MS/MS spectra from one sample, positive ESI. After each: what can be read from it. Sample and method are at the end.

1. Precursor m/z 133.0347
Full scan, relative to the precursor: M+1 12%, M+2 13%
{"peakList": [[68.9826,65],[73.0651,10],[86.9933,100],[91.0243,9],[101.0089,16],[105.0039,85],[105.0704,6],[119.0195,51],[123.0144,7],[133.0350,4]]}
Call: Likely magnesium adduct ion: MgC3H9O4+. Eluted at 11.6 min. Collision energy 35.

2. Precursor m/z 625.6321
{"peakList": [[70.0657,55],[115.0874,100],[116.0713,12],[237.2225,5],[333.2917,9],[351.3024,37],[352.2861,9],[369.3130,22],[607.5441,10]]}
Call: The ion is C40H82NO3+. What was isolated is the M+1 isotope of that ion. The spectrum may be mixed. Eluted at 11.6 min. Collision energy 35.

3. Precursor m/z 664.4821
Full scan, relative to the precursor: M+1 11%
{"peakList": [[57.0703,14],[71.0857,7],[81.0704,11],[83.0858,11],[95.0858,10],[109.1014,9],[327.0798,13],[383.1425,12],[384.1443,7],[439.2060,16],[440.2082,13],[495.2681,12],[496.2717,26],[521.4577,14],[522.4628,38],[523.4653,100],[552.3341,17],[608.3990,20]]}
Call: Neutral losses: C2H8NO4P to 523.4653. Fragments with one fitting formula: 109.1014 C8H13+, 95.0858 C7H11+, 83.0858 C6H11+, 81.0704 C6H9+, 71.0857 C5H11+, 57.0703 C4H9+. No formula scored well. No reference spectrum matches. Eluted at 11.6 min. Collision energy 35.

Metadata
Organism or sample type: Vibrio cholerae
Instrument: Thermo Fusion Orbitrap
Material: bacterial cells
Method: rp pos
Strain: N16961 background
Genotype: wild type
Run details: sample source: Bacterial origin
Study: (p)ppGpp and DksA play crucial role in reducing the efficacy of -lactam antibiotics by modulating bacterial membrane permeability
